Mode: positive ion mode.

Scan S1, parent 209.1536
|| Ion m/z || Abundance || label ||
|| 84.9597 || 40 ||  ||
|| 93.0699 || 58 || C7H9+ loss of C6H12O2 ||
|| 99.0440 || 100 || C5H7O2+ loss of C8H14 ||
|| 99.0805 || 77 || C6H11O+ loss of C7H10O ||
|| 105.0699 || 43 || C8H9+ loss of C5H12O2 ||
|| 107.0855 || 34 || C8H11+ loss of C5H10O2 ||
|| 109.0648 || 84 || C7H9O+ loss of C6H12O ||
|| 109.1012 || 69 || C8H13+ loss of C5H8O2 ||
|| 133.1011 || 71 || C10H13+ loss of C3H8O2 ||
|| 145.1012 || 77 || C11H13+ loss of C2H8O2 ||
|| 151.1118 || 35 || C10H15O+ loss of C3H6O ||
|| 153.0910 || 59 || C9H13O2+ loss of C4H8 ||
|| 163.1117 || 57 || C11H15O+ loss of C2H6O ||
|| 191.1065 || 92 ||  ||
Likely formula C13H20O2 ([M+H]+, ion C13H21O2+). Confidence 0.84. Elutes at 2.8 min.

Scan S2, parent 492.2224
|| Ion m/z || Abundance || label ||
|| 105.0334 || 64 || C7H5O+ ||
|| 149.0597 || 40 || C9H9O2+ ||
|| 163.0753 || 100 || C10H11O2+ ||
|| 193.0857 || 4 || C11H13O3+ ||
Likely formula C25H30O9 ([M+NH4]+, ion C25H34NO9+). A better scan would help confirm this. Confidence 0.72. Elutes at 5.2 min.

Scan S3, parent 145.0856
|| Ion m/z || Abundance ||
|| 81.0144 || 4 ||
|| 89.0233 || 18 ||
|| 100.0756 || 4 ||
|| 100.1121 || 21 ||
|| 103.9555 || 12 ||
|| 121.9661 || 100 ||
Likely formula C7H12O3 ([M+H]+, ion C7H13O3+). Much of the strong signal is not assigned to this ion. Elutes at 5.9 min.

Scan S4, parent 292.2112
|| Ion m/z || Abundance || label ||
|| 89.0233 || 57 || C3H5O3+ ||
|| 117.0545 || 100 || C5H9O3+ loss of C9H21NO2 ||
|| 130.0114 || 3 ||  ||
|| 145.0855 || 14 || C7H13O3+ loss of C7H17NO2 ||
|| 154.0070 || 4 ||  ||
|| 228.7548 || 4 ||  ||
Ion formula probably C14H30NO5+. Confidence 0.68. Elutes at 5.3 min.
Possible structures for C14H26O5 [M+NH4]+ (probability): dibutyl 2-ethoxy-2-methylpropanedioate, CCCCOC(=O)C(C)(OCC)C(=O)OCCCC (0.26); none of these (0.74)

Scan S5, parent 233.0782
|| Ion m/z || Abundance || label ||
|| 91.0542 || 17 || C7H7+ loss of C4H7NaO4 ||
|| 102.8777 || 1 ||  ||
|| 117.0698 || 32 || C9H9+ loss of C2H5NaO4 ||
|| 141.0694 || 2 || C11H9+ loss of H5NaO4 ||
|| 155.0856 || 9 ||  ||
|| 159.0806 || 2 || C11H11O+ loss of H3NaO3 ||
|| 169.8880 || 1 ||  ||
|| 183.0804 || 2 ||  ||
|| 187.1118 || 21 ||  ||
|| 215.1064 || 6 ||  ||
|| 233.0784 || 100 || C11H14NaO4+ precursor ||
Ion formula probably C11H14NaO4+. Confidence 0.50. Elutes at 3.8 min.

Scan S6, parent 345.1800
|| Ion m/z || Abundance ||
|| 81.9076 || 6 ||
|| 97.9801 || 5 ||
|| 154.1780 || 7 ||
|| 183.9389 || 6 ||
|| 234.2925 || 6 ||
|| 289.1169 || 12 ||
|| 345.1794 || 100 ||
Ion formula probably C15H31NaO5P+. Another ion of the same compound would help confirm this. Elutes at 5.0 min.

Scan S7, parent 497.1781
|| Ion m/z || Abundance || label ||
|| 105.0333 || 2 || C7H5O+ ||
|| 163.0751 || 1 ||  ||
|| 181.0977 || 1 ||  ||
|| 233.0782 || 24 || C11H14NaO4+ ||
|| 261.1104 || 1 ||  ||
|| 277.0682 || 10 || C12H14NaO6+ ||
|| 497.1775 || 100 || C25H30NaO9+ precursor ||
Ion formula probably C25H30NaO9+. Confidence 0.51. Elutes at 5.2 min.

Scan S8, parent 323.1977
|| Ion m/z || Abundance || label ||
|| 109.0048 || 5 || C2H6O3P+ ||
|| 136.9997 || 100 || C3H6O4P+ loss of C12H26O ||
|| 155.0103 || 15 || C3H8O5P+ loss of C12H24 ||
|| 193.0617 || 4 ||  ||
|| 211.0729 || 17 || C7H16O5P+ loss of C8H16 ||
|| 267.1348 || 6 || C11H24O5P+ loss of C4H8 ||
|| 323.1982 || 2 || C15H32O5P+ precursor ||
Likely butyl 3-dibutoxyphosphorylpropanoate, CCCCOC(=O)CCP(=O)(OCCCC)OCCCC (C15H31O5P, [M+H]+). Confidence 0.73. Elutes at 5.0 min.
Possible structures for C15H31O5P [M+H]+ (probability): butyl 3-dibutoxyphosphorylpropanoate, CCCCOC(=O)CCP(=O)(OCCCC)OCCCC (0.73); none of these (0.27)

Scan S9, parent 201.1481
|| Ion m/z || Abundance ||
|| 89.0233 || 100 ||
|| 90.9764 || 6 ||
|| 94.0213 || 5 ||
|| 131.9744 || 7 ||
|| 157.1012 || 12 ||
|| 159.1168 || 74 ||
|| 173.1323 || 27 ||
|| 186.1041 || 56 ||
Ion formula probably C11H21O3+. Elutes at 5.9 min.

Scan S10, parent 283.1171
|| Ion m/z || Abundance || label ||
|| 105.0335 || 65 || C7H5O+ loss of C7H14O5 ||
|| 111.1158 || 2 ||  ||
|| 117.0473 || 2 ||  ||
|| 117.0543 || 17 || C5H9O3+ loss of C9H10O3 ||
|| 148.9331 || 2 ||  ||
|| 149.0598 || 100 || C9H9O2+ loss of C5H10O4 ||
|| 149.0957 || 3 ||  ||
|| 171.0049 || 3 ||  ||
Likely formula C14H18O6 ([M+H]+, ion C14H19O6+). Confidence 0.80. Elutes at 3.2 min.
Possible structures for C14H18O6 [M+H]+ (probability): 2-[2-(2-methoxy-2-oxoethoxy)ethoxy]ethyl benzoate, COC(=O)COCCOCCOC(=O)c1ccccc1 (0.08); 2-[2-(acetyloxymethoxy)ethoxy]ethyl benzoate, CC(=O)OCOCCOCCOC(=O)c1ccccc1 (0.05); none of these (0.87)

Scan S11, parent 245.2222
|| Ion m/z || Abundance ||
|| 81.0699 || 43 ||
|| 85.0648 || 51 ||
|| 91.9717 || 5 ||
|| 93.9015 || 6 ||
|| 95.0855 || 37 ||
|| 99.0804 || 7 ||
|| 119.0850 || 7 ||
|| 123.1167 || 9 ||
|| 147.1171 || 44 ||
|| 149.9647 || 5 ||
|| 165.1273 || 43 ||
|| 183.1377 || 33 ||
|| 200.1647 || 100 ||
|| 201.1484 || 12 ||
Mass differences fit C2H7N to 200.1647. Fragments with one fitting formula: 123.1167 C9H15+, 95.0855 C7H11+, 81.0699 C6H9+. Tentative formulas, best first: C13H29N2O2+ (56% of fragment height). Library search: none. Elutes at 3.0 min.

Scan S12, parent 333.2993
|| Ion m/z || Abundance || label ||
|| 85.1012 || 59 || C6H13+ ||
|| 89.0597 || 100 ||  ||
|| 107.0705 || 7 || C4H11O3+ ||
|| 129.8421 || 2 ||  ||
|| 133.0863 || 14 ||  ||
|| 151.0964 || 50 || C6H15O4+ loss of C13H26 ||
|| 206.0595 || 2 ||  ||
Tentatively 2-[2-(2-tridecoxyethoxy)ethoxy]ethanol, CCCCCCCCCCCCCOCCOCCOCCO or a related isomer (C19H40O4, [M+H]+). Confidence 0.61. Elutes at 5.8 min.
Possible structures for C19H40O4 [M+H]+ (probability): 2-[2-(2-tridecoxyethoxy)ethoxy]ethanol, CCCCCCCCCCCCCOCCOCCOCCO (0.61); 2-[2-[2-(11-methyldodecoxy)ethoxy]ethoxy]ethanol, CC(C)CCCCCCCCCCOCCOCCOCCO (0.04); none of these (0.35)

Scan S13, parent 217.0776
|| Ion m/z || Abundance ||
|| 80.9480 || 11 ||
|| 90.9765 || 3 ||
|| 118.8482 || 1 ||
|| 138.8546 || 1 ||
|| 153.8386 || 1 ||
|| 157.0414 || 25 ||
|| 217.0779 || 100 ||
Ion formula probably C13H14OP+. Elutes at 2.9 min.

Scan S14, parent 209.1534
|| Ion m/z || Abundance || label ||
|| 82.9450 || 3 ||  ||
|| 84.9597 || 21 ||  ||
|| 93.0698 || 3 ||  ||
|| 95.0491 || 100 || C6H7O+ loss of C7H14O ||
|| 99.0441 || 5 || C5H7O2+ loss of C8H14 ||
|| 102.9702 || 6 ||  ||
|| 143.9969 || 6 ||  ||
|| 145.0002 || 3 ||  ||
|| 151.1116 || 59 || C10H15O+ loss of C3H6O ||
|| 209.1539 || 5 || C13H21O2+ precursor ||
Likely formula C13H20O2 ([M+H]+, ion C13H21O2+). Confidence 0.79. Elutes at 3.8 min.

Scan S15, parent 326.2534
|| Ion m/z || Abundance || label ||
|| 99.0806 || 8 || C6H11O+ ||
|| 101.0962 || 4 ||  ||
|| 115.0752 || 11 || C6H11O2+ ||
|| 117.0910 || 100 || C6H13O2+ ||
|| 175.1328 || 28 || C9H19O3+ loss of C6H17NO3 ||
|| 233.1749 || 7 || C12H25O4+ loss of C3H11NO2 ||
|| 309.2267 || 48 || C15H33O6+ loss of NH3 ||
Tentatively PPG (5), CC(O)COC(C)COC(C)COC(C)COC(C)CO or a related isomer (C15H32O6, [M+NH4]+). Class: Organooxygen compounds. Confidence 0.57. Elutes at 2.7 min.
Possible structures for C15H32O6 [M+NH4]+ (probability): PPG (5), CC(O)COC(C)COC(C)COC(C)COC(C)CO (0.33); OCCCOCCCOCCCOCCCOCCCO (0.22); CC(O)COCC(C)OCC(C)OCC(C)OCC(C)O (in silico) (0.06); CC(O)COC(C)COCC(C)OCC(C)OCC(C)O (0.04); CC(O)COCC(C)OC(C)COCC(C)OC(C)CO (0.03); none of these (0.32)

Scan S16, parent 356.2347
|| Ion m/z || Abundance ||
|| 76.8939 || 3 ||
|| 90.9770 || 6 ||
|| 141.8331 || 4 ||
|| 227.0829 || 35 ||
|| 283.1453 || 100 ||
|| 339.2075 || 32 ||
Mass differences fit NH3 to 339.2075. Tentative formulas, best first: C24H31NNa+ (78% of fragment height). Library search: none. Elutes at 5.5 min.

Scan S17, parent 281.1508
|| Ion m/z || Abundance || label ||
|| 109.0049 || 13 || C4H6KO+ loss of C10H20O2 ||
|| 127.0154 || 100 || C4H8KO2+ loss of C10H18O ||
|| 169.0260 || 9 || C6H10KO3+ loss of C8H16 ||
|| 183.0780 || 20 || C8H16KO2+ loss of C6H10O ||
|| 225.0883 || 3 ||  ||
|| 239.1409 || 4 || C12H24KO2+ loss of C2H2O ||
Ion formula probably C14H26KO3+. Another ion of the same compound would help confirm this. Confidence 0.71. Elutes at 4.0 min.

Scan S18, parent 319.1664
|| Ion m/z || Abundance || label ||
|| 85.1013 || 3 || C6H13+ ||
|| 89.0596 || 11 ||  ||
|| 146.1757 || 1 ||  ||
|| 151.0961 || 2 ||  ||
|| 281.2748 || 2 ||  ||
|| 319.1668 || 100 || C20H24NaO2+ precursor ||
Ion formula probably C20H24NaO2+. Another ion of the same compound would help confirm this. Confidence 0.90. Elutes at 5.6 min.

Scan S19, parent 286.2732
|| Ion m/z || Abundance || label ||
|| 86.0588 || 25 ||  ||
|| 100.0743 || 10 ||  ||
|| 104.0703 || 3 ||  ||
|| 251.1995 || 3 ||  ||
|| 268.2631 || 100 || C17H34NO+ loss of H2O ||
|| 286.2739 || 35 || C17H36NO2+ precursor ||
Likely formula C17H35NO2 ([M+H]+, ion C17H36NO2+). Confidence 0.89. Elutes at 4.3 min.

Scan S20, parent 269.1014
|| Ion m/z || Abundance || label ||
|| 80.9479 || 2 ||  ||
|| 103.0388 || 10 || C4H7O3+ loss of C9H10O3 ||
|| 105.0334 || 41 || C7H5O+ loss of C6H12O5 ||
|| 149.0596 || 100 || C9H9O2+ loss of C4H8O4 ||
|| 251.1813 || 3 ||  ||
Ion formula probably C13H17O6+. Confidence 0.80. Elutes at 3.8 min.
Possible structures for C13H16O6 [M+H]+ (probability): 2-[2-(2-benzoyloxyethoxy)ethoxy]acetic acid, O=C(O)COCCOCCOC(=O)c1ccccc1 (0.14); none of these (0.86)

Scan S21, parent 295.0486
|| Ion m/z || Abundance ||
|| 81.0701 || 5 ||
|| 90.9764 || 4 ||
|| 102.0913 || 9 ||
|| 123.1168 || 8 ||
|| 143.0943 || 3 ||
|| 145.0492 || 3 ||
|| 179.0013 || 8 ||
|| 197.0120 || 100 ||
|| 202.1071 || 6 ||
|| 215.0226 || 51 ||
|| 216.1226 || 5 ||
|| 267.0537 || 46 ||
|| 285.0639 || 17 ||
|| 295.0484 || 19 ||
Mass differences fit CO to 267.0537. Formula: undetermined. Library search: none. Elutes at 2.7 min.

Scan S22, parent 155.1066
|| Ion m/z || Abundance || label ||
|| 81.0700 || 7 || C6H9+ loss of C3H6O2 ||
|| 85.0286 || 34 || C4H5O2+ loss of C5H10 ||
|| 93.0699 || 19 || C7H9+ loss of C2H6O2 ||
|| 95.0855 || 100 || C7H11+ loss of C2H4O2 ||
|| 99.0443 || 11 || C5H7O2+ loss of C4H8 ||
|| 99.0803 || 21 || C6H11O+ loss of C3H4O ||
|| 109.1013 || 62 || C8H13+ loss of CH2O2 ||
|| 113.0706 || 24 ||  ||
|| 113.9633 || 36 ||  ||
|| 119.0854 || 19 || C9H11+ loss of 2 H2O ||
|| 127.1116 || 13 || C8H15O+ loss of CO ||
|| 131.9736 || 20 ||  ||
|| 137.0961 || 20 || C9H13O+ loss of H2O ||
|| 155.1066 || 20 || C9H15O2+ precursor ||
Likely formula C9H14O2 ([M+H]+, ion C9H15O2+). Confidence 0.90. Elutes at 3.2 min.
Possible structures for C9H14O2 [M+H]+ (probability): 5-pent-1-enyloxolan-2-one, CCCC=CC1CCC(=O)O1 (0.10); 5-(3-methylbut-1-enyl)oxolan-2-one, CC(C)C=CC1CCC(=O)O1 (0.04); none of these (0.86)

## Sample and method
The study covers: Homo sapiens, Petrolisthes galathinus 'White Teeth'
MS platform: Q Exactive
Sample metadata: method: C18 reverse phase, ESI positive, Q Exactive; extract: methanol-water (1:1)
Data set: phase2 1000 teeth
